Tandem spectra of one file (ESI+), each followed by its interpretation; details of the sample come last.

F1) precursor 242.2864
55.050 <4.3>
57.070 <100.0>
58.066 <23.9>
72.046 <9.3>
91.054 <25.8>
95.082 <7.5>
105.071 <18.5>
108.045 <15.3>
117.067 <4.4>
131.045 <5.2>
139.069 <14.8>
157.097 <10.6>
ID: Low-mass fragments fit 58.066 C3H8N+, 57.070 C4H9+. tR 232 s.

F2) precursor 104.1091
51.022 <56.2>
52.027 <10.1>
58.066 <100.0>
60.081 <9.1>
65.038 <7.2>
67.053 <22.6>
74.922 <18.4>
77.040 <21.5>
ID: Low-mass fragments fit 58.066 C3H8N+. tR 231 s.

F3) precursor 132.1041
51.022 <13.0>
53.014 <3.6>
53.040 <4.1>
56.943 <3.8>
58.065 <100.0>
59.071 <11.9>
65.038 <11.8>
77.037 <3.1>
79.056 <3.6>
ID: No annotation. tR 215 s.

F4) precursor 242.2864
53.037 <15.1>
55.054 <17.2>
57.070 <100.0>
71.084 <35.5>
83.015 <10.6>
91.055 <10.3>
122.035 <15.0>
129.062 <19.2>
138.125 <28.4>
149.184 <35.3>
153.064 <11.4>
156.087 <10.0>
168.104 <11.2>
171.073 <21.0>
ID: Low-mass fragments fit 57.070 C4H9+. tR 216 s.

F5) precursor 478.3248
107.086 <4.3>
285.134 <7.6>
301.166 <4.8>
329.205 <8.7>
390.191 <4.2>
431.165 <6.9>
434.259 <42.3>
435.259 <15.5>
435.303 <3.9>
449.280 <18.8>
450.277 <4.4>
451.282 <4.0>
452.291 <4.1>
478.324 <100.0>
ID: Ion C33H40N3+, likely [M+H]+ of C33H39N3; structure open. This scan alone may not settle the call. Estimated probability 0.74. tR 241 s.
Ranked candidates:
CCN=C1C=CC(=C(c2ccc(N(CC)CC)cc2)c2ccc(N(CC)CC)cc2)c2ccccc21 as [M+H]+: 31%
cascade blue, CCNc1cc(C(=C2C=CC(=[N+](CC)CC)C=C2)c2ccc(N(CC)CC)cc2)cc2ccccc12 as [M]+: 11%
CCN=C1C=CC(=C(c2ccc(N(CC)CC)cc2)c2cccc(N(CC)CC)c2)c2ccccc21 as [M+H]+: 3%
something else: 55%
Annotated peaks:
478.324 = C33H40N3+ precursor
434.259 = C30H32N3+ (C3H8 lost)
107.086 = C8H11+

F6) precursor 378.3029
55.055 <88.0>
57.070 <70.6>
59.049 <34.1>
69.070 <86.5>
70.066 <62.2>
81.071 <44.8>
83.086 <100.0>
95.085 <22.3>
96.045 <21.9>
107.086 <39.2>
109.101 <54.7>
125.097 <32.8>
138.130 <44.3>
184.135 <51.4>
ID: Candidate ion formulas, none certain: C20H44NO3S+, score 0.15. Low-mass fragments fit 109.101 C8H13+, 107.086 C8H11+, 96.045 C5H6NO+, 95.085 C7H11+, 83.086 C6H11+, 81.071 C6H9+, 70.066 C4H8N+, 69.070 C5H9+, 59.049 C3H7O+, 57.070 C4H9+, 55.055 C4H7+. Often a marker: 70.066 (proline immonium); isomers are possible. tR 235 s.

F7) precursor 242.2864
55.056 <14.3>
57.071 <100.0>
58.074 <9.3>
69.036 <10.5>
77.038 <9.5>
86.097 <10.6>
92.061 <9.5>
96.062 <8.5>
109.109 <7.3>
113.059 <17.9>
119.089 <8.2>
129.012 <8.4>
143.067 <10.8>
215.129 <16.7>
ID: Low-mass fragments fit 86.097 C5H12N+, 57.071 C4H9+. tR 216 s.

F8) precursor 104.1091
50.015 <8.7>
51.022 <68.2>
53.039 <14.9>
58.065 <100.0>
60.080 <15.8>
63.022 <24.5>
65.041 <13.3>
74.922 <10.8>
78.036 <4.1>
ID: Unassigned. tR 238 s.

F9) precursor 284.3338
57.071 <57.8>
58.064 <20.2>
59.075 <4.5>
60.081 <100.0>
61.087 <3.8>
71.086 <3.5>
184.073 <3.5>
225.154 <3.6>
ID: Low-mass fragments fit 60.081 C3H10N+, 58.064 C3H8N+, 57.071 C4H9+. tR 221 s.

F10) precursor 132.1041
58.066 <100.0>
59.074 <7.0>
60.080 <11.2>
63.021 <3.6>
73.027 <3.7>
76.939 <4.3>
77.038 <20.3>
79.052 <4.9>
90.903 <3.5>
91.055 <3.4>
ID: Low-mass fragments fit 58.066 C3H8N+. tR 227 s.

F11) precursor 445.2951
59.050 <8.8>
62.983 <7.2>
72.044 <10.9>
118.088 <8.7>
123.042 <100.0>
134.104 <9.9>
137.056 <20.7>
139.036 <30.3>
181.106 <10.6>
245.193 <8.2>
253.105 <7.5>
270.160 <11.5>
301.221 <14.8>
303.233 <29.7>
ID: Low-mass fragments fit 72.044 C3H6NO+, 59.050 C3H7O+. tR 231 s.

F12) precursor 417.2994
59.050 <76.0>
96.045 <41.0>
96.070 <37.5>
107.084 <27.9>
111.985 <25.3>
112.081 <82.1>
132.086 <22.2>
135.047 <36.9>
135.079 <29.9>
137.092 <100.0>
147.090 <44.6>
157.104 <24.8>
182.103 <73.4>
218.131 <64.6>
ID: Low-mass fragments fit 96.045 C5H6NO+, 59.050 C3H7O+. tR 226 s.

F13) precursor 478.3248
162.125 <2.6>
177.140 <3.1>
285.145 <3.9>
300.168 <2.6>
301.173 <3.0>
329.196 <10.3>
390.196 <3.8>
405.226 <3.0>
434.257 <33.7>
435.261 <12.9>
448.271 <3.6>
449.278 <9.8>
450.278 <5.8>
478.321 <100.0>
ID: Ion formula probably C33H40N3+. This scan alone may not settle the call. Estimated probability 0.86. tR 239 s.
Ranked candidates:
CCN=C1C=CC(=C(c2ccc(N(CC)CC)cc2)c2ccc(N(CC)CC)cc2)c2ccccc21 as [M+H]+: 31%
cascade blue, CCNc1cc(C(=C2C=CC(=[N+](CC)CC)C=C2)c2ccc(N(CC)CC)cc2)cc2ccccc12 as [M]+: 12%
something else: 57%
Annotated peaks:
478.321 = C33H40N3+ precursor
448.271 = C31H34N3+ (C2H6 lost)
434.257 = C30H32N3+ (C3H8 lost)
177.140 = C11H17N2+

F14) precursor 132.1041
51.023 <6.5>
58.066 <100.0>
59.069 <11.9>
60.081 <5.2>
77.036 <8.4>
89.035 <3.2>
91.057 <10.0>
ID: Low-mass fragments fit 60.081 C3H10N+, 58.066 C3H8N+. tR 218 s.

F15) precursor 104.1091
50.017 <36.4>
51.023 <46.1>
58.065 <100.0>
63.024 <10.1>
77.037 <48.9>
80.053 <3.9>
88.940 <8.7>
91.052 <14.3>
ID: Low-mass fragments fit 58.065 C3H8N+. tR 243 s.

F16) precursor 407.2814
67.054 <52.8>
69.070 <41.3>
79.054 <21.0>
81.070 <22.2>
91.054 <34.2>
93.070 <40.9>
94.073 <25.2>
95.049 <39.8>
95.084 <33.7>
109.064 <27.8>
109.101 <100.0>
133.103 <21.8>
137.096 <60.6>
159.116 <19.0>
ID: Ion formula probably C24H39O5+. This scan alone may not settle the call. Estimated probability 0.74. tR 215 s.
Annotated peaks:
159.116 = C12H15+
137.096 = C9H13O+
109.101 = C8H13+
109.064 = C7H9O+
95.049 = C6H7O+
93.070 = C7H9+
91.054 = C7H7+
81.070 = C6H9+
79.054 = C6H7+
69.070 = C5H9+
67.054 = C5H7+

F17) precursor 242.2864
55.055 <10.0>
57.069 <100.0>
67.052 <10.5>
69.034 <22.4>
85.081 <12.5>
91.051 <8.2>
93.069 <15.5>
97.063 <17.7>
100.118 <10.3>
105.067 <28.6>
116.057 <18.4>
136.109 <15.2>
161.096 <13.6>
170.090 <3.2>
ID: Unassigned. tR 219 s.

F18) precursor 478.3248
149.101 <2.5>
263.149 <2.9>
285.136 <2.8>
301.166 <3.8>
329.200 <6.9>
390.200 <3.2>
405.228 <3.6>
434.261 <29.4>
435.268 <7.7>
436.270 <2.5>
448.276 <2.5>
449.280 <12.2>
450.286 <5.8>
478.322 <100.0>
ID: Ion formula probably C33H40N3+. This scan alone may not settle the call. Estimated probability 0.86. tR 240 s.
Ranked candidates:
CCN=C1C=CC(=C(c2ccc(N(CC)CC)cc2)c2ccc(N(CC)CC)cc2)c2ccccc21 as [M+H]+: 31%
cascade blue, CCNc1cc(C(=C2C=CC(=[N+](CC)CC)C=C2)c2ccc(N(CC)CC)cc2)cc2ccccc12 as [M]+: 12%
something else: 57%
Annotated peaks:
478.322 = C33H40N3+ precursor
448.276 = C31H34N3+ (C2H6 lost)
434.261 = C30H32N3+ (C3H8 lost)
329.200 = C23H25N2+
285.136 = C20H17N2+

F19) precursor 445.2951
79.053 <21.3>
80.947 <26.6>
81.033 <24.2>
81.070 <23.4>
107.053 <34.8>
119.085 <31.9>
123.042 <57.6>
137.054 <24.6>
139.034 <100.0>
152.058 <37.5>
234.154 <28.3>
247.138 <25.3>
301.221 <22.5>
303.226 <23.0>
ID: Low-mass fragments fit 81.070 C6H9+. tR 234 s.

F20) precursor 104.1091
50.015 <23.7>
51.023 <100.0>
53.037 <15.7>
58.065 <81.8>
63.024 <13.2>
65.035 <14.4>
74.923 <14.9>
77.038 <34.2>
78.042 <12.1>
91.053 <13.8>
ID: No confident match or formula. tR 228 s.

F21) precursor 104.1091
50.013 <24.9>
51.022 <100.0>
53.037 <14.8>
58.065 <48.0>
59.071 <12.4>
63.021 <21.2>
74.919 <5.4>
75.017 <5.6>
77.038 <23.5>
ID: No annotation. tR 217 s.

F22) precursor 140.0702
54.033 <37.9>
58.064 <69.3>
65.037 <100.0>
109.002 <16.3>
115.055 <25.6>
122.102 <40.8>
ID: Ion C7H10NO2+, likely [M+H]+ of C7H9NO2; structure open. Much of the strong signal is not assigned to this ion. tR 231 s.

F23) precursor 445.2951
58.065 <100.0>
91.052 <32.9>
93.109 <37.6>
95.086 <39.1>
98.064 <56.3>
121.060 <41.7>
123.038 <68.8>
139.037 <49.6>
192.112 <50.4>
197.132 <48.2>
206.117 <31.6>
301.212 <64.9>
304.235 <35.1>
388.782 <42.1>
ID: Low-mass fragments fit 95.086 C7H11+, 58.065 C3H8N+. tR 240 s.

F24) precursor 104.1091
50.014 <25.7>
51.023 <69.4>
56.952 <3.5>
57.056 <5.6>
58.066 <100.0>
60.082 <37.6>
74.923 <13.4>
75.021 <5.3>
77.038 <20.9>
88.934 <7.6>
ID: Low-mass fragments fit 60.082 C3H10N+, 58.066 C3H8N+. tR 216 s.

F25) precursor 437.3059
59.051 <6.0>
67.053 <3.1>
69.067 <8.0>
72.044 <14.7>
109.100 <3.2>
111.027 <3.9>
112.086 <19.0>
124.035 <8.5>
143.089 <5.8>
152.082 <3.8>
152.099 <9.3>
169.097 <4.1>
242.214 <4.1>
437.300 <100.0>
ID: Low-mass fragments fit 72.044 C3H6NO+, 59.051 C3H7O+. tR 228 s.

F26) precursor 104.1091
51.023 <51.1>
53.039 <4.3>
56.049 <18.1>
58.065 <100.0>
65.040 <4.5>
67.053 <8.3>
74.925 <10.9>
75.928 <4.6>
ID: No confident match or formula. tR 221 s.

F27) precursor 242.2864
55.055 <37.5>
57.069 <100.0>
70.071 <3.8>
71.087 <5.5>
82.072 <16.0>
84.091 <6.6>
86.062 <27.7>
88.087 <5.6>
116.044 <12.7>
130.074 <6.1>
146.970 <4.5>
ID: Low-mass fragments fit 71.087 C5H11+. tR 217 s.

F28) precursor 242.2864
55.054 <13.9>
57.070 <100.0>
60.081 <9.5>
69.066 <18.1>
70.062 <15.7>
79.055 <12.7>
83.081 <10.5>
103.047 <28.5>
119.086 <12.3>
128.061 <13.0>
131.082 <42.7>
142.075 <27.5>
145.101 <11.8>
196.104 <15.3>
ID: Low-mass fragments fit 60.081 C3H10N+, 57.070 C4H9+. tR 220 s.

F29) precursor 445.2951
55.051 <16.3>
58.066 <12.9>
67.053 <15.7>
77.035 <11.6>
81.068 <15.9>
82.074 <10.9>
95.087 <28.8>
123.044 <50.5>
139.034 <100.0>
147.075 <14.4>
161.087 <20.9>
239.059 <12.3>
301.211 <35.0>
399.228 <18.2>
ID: Low-mass fragments fit 147.075 C5H11N2O3+, 95.087 C7H11+, 58.066 C3H8N+. tR 240 s.

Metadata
Study organism: Marine sponges, algae and tunicates
Study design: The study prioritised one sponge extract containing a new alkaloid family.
Material: marine sponge n-BuOH extract
Method: UPLC-QTOF MS/MS, Agilent 6545
Extract: n-BuOH partition of EtOH extract
Title: Marine Specimens Lab
